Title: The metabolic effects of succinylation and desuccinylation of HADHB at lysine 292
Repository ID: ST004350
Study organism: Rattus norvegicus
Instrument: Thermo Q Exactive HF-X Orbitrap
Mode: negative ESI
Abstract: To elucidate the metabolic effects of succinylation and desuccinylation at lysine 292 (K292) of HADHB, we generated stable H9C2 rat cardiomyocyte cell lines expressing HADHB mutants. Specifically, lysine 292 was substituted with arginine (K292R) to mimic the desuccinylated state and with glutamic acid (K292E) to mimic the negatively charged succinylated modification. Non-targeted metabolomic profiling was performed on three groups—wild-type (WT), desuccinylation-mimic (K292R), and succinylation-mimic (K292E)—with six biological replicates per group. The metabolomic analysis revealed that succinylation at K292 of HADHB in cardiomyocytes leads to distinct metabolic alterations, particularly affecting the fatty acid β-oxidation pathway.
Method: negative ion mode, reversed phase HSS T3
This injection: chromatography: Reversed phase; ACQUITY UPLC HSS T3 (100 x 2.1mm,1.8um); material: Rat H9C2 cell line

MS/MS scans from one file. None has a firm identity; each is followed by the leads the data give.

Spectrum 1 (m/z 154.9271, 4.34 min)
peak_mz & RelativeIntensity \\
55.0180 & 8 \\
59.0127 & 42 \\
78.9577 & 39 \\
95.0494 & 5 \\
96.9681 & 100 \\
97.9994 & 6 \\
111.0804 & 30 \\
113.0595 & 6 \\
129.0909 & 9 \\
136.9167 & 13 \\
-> Mass differences fit H2O to 136.9167.

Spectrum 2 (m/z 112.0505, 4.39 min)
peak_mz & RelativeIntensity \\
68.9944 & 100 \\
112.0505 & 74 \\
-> Best ion formula, uncertain: C4H6N3O-. Some main peaks are unassigned, so the spectrum may be mixed.

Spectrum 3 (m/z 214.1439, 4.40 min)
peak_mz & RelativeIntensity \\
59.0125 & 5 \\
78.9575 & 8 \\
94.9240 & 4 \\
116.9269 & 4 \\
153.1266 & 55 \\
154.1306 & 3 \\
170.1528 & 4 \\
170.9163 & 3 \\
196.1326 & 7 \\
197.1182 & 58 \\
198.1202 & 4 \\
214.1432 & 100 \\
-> Best ion formula, uncertain: C11H20NO3-. This spectrum alone may not be enough to confirm it.

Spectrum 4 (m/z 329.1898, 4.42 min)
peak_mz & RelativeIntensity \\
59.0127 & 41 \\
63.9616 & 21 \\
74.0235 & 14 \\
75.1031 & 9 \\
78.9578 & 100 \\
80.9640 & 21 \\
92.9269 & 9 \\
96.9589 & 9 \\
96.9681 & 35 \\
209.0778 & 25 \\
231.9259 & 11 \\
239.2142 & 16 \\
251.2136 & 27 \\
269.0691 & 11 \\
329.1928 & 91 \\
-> Low-mass fragments fit 74.0235 C2H4NO2-, 59.0127 C2H3O2-.

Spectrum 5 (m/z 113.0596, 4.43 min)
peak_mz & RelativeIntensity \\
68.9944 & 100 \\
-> Likely formula C6H10O2 ([M-H]-, ion C6H9O2-). Some main peaks are unassigned, so the spectrum may be mixed.

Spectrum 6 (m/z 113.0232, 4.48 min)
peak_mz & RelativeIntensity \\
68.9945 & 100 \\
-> Likely formula C5H6O3 ([M-H]-, ion C5H5O3-). Some main peaks are unassigned, so the spectrum may be mixed.

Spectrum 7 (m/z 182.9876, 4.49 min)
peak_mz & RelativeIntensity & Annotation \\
57.0335 & 4 &  \\
68.9944 & 60 & CF3- \\
112.9846 & 100 & C2F3O2- (CHF3 lost) \\
-> Composition C3HF6O2-; not identified further. This scan alone may not settle the call. Estimated probability 0.98.

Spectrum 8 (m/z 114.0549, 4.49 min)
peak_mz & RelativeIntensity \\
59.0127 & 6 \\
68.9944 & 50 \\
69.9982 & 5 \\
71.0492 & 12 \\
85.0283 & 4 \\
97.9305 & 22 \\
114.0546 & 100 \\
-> Composition C5H8NO2-; not identified further.
